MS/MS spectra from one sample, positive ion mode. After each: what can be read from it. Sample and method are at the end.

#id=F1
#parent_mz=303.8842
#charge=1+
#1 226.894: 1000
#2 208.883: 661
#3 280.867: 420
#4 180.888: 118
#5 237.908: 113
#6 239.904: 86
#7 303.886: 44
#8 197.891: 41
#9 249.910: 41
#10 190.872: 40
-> Likely inorganic or metal-containing ion. Confidence 0.80. Elutes at 341 s.

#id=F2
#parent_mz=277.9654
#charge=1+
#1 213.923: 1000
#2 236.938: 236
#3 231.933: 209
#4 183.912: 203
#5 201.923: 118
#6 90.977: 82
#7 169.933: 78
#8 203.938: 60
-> Likely inorganic or metal-containing ion. Confidence 0.80. Elutes at 341 s.

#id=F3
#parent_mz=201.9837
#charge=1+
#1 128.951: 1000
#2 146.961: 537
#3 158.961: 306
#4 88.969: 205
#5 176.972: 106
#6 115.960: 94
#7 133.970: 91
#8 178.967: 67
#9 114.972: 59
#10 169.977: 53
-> Likely inorganic or metal-containing ion. Confidence 0.80. Elutes at 341 s.

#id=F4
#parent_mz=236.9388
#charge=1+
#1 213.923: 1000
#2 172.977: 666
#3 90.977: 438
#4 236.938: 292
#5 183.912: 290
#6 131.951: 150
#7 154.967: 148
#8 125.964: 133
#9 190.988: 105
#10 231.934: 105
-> Likely inorganic or metal-containing ion. Confidence 0.80. Elutes at 341 s.

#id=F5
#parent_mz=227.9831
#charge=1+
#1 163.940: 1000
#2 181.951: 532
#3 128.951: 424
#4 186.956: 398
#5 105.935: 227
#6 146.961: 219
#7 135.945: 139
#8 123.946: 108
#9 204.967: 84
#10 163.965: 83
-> Likely inorganic or metal-containing ion. Confidence 0.80. Elutes at 343 s.

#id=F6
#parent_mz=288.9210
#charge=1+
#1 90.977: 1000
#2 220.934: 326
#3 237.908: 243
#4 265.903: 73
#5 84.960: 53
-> Likely inorganic or metal-containing ion. Confidence 0.80. Elutes at 344 s.

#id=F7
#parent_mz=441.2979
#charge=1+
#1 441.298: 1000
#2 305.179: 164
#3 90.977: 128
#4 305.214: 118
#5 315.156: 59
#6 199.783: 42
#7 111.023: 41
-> Ion formula probably C26H42NaO4+. This scan alone may not settle the call. Elutes at 345 s.

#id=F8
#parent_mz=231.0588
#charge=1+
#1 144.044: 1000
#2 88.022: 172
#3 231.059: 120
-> Tentatively 3-(4,5-dihydro-1,3-thiazole-2-carbonyl)-1H-indole, O=C(C1=NCCS1)c1c[nH]c2ccccc12 (C12H10N2OS, [M+H]+). Class: Indoles and derivatives. Confidence 0.56. Elutes at 346 s.
Assigned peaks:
  88.022: C3H6NS+ loss of C9H5NO
  144.044: C9H6NO+ loss of C3H5NS
  231.059: precursor
Chance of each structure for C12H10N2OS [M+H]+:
  3-(4,5-dihydro-1,3-thiazole-2-carbonyl)-1H-indole, O=C(C1=NCCS1)c1c[nH]c2ccccc12, p=56%
  not listed, p=44%

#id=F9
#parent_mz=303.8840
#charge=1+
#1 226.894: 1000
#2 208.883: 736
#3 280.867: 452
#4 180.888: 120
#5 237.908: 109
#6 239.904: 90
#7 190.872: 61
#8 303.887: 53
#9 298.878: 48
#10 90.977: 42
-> Likely inorganic or metal-containing ion. Confidence 0.80. Elutes at 346 s.

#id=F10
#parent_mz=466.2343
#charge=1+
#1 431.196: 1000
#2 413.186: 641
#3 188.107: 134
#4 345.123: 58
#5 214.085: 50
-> Ion formula probably C26H32N3O5+. Confidence 0.51. Elutes at 347 s.
Assigned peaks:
  188.107: C12H14NO+
  413.186: C26H25N2O3+ loss of 2 H2O + NH3
  431.196: C26H27N2O4+ loss of H2O + NH3

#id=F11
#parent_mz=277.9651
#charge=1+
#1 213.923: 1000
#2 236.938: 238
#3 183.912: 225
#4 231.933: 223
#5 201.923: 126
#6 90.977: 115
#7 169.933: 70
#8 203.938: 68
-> Likely inorganic or metal-containing ion. Confidence 0.80. Elutes at 348 s.

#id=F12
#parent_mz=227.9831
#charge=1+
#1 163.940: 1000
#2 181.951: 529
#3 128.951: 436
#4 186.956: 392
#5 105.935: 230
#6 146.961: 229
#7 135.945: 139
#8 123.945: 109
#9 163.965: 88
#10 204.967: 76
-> Likely inorganic or metal-containing ion. Confidence 0.80. Elutes at 348 s.

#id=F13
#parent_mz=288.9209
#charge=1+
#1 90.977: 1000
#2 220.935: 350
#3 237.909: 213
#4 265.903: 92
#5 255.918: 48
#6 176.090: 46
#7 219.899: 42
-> Likely inorganic or metal-containing ion. Confidence 0.80. Elutes at 349 s.

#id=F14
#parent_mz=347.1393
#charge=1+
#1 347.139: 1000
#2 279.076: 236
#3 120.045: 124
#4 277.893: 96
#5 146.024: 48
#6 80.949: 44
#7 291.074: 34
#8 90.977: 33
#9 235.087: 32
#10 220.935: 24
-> Ion formula probably C21H19N2O3+. Confidence 0.58. Elutes at 349 s.
Assigned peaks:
  120.045: C7H6NO+
  235.087: C15H11N2O+ loss of C6H8O2
  279.076: C16H11N2O3+ loss of C5H8
  347.139: precursor

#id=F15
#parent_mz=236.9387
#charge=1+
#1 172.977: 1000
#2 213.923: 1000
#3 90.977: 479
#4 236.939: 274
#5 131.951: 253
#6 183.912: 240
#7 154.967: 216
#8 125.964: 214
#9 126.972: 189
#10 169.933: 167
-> Likely inorganic or metal-containing ion. Confidence 0.80. Elutes at 350 s.

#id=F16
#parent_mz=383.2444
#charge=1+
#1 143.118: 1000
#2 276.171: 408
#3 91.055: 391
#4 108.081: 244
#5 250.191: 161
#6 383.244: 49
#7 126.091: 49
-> Likely 1-benzyl-3-[6-(benzylcarbamoylamino)hexyl]urea, O=C(NCCCCCCNC(=O)NCc1ccccc1)NCc1ccccc1 (C22H30N4O2, [M+H]+). Class: Benzene and substituted derivatives. Confidence 0.74. Elutes at 350 s.
Assigned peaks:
  91.055: C7H7+ benzyl/tropylium
  108.081: C7H10N+ (*NCc1ccccc1)
  126.091: C7H12NO+
  143.118: C7H15N2O+
  250.191: C14H24N3O+ (*NCCCCCCNC(=O)NCc1ccccc1)
  276.171: C15H22N3O2+ (*C(=O)NCCCCCCNC(=O)NCc1ccccc1)
  383.244: precursor
Chance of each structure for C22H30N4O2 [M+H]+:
  1-benzyl-3-[6-(benzylcarbamoylamino)hexyl]urea, O=C(NCCCCCCNC(=O)NCc1ccccc1)NCc1ccccc1, p=74%
  not listed, p=26%

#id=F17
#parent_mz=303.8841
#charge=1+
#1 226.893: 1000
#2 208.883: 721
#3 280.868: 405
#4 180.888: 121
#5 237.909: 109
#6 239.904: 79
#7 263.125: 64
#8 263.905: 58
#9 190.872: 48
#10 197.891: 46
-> Likely inorganic or metal-containing ion. Confidence 0.80. Elutes at 352 s.

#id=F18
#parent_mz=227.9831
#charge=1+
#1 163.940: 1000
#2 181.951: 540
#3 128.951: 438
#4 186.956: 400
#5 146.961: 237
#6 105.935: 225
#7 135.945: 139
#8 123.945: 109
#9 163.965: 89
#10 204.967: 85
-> Likely inorganic or metal-containing ion. Confidence 0.80. Elutes at 354 s.

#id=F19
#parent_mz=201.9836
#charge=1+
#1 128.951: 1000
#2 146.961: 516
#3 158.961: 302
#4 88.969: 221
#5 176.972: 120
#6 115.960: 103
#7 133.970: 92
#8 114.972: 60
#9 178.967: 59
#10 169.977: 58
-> Likely inorganic or metal-containing ion. Confidence 0.80. Elutes at 354 s.

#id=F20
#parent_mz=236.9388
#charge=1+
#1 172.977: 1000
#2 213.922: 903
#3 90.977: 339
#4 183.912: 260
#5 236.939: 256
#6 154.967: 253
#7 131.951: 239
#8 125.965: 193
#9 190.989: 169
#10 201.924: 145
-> Likely inorganic or metal-containing ion. Confidence 0.80. Elutes at 355 s.

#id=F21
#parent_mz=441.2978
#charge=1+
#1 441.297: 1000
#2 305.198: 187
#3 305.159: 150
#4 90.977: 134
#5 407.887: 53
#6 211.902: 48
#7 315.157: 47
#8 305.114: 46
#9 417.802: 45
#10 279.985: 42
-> Ion formula probably C26H42NaO4+. This scan alone may not settle the call. Elutes at 356 s.

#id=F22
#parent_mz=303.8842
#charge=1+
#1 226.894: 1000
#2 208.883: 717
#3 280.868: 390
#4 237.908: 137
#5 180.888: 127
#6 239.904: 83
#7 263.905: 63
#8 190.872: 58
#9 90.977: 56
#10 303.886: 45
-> Likely inorganic or metal-containing ion. Confidence 0.80. Elutes at 357 s.

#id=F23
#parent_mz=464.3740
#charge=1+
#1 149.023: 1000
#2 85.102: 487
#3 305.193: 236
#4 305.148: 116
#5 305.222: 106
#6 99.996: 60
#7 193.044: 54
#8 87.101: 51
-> C28H50NO4+; most likely C28H46O4 as [M+NH4]+. No structure assigned. Class: Benzene and substituted derivatives. Confidence 0.74. Elutes at 357 s.
Assigned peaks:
  85.102: C6H13+
  149.023: C8H5O3+
Chance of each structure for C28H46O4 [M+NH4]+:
  Didecyl phthalate, CCCCCCCCCCOC(=O)c1ccccc1C(=O)OCCCCCCCCCC, p=43%
  not listed, p=57%

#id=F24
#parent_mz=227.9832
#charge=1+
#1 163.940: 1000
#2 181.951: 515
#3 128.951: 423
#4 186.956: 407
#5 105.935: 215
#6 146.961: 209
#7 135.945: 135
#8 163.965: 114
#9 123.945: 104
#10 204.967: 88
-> Likely inorganic or metal-containing ion. Confidence 0.80. Elutes at 359 s.

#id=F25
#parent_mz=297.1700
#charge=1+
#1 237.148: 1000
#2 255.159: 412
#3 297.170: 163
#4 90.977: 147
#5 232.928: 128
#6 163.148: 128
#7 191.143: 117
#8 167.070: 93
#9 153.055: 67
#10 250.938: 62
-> C16H25O5+; most likely C16H24O5 as [M+H]+. No structure assigned. Confidence 0.74. Elutes at 362 s.
Assigned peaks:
  153.055: C8H9O3+ loss of C8H16O2
  163.148: C12H19+ loss of C4H6O5
  167.070: C9H11O3+ loss of C7H14O2
  191.143: C13H19O+ loss of C3H6O4
  237.148: C14H21O3+ loss of C2H4O2
  255.159: C14H23O4+ loss of C2H2O
  297.170: precursor

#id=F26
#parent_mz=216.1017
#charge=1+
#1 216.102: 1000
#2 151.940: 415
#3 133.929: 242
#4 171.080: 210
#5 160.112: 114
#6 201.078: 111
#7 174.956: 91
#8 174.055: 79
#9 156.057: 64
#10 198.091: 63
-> Composition C13H14NO2+; not identified further. Elutes at 362 s.

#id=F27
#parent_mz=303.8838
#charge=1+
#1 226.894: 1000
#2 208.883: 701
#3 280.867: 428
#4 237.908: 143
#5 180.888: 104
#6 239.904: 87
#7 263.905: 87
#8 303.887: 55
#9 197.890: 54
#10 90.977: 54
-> Likely inorganic or metal-containing ion. Confidence 0.80. Elutes at 362 s.

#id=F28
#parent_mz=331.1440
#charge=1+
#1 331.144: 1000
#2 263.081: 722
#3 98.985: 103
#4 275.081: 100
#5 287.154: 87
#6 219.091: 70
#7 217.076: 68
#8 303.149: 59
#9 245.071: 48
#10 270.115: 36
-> C21H19N2O2+; most likely C21H18N2O2 as [M+H]+. No structure assigned. Confidence 0.86. Elutes at 363 s.
Assigned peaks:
  217.076: C15H9N2+ loss of C6H10O2
  219.091: C15H11N2+ loss of C6H8O2
  245.071: C16H9N2O+ loss of C5H10O
  263.081: C16H11N2O2+ loss of C5H8
  275.081: C17H11N2O2+ loss of C4H8
  287.154: C20H19N2+ loss of CO2
  303.149: C20H19N2O+ loss of CO
  331.144: precursor

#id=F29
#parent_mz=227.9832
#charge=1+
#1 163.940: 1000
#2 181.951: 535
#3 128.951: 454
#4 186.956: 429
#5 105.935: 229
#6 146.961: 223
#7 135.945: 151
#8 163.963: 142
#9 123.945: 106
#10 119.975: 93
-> Likely inorganic or metal-containing ion. Confidence 0.80. Elutes at 364 s.

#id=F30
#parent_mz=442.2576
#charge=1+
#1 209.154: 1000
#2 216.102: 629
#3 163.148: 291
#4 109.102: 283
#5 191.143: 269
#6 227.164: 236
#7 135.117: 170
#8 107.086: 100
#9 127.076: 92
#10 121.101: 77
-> Ion formula probably C26H36NO5+. Confidence 0.63. Elutes at 365 s.
Assigned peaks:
  107.086: C8H11+
  109.102: C8H13+
  121.101: C9H13+
  127.076: C7H11O2+
  135.117: C10H15+
  163.148: C12H19+
  191.143: C13H19O+
  209.154: C13H21O2+
  216.102: C13H14NO2+
  227.164: C13H23O3+

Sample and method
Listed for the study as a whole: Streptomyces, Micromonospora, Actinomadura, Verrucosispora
Acquired on: Q Exactive
Study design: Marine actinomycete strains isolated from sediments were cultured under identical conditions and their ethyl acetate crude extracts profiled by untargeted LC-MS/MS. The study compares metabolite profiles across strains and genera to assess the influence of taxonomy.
Strain: PTE-072
Material: bacterial culture crude extract
Extract: ethyl acetate
Time: 7 days
Medium: medium A1
Method: Q Exactive, C18, positive mode
Study: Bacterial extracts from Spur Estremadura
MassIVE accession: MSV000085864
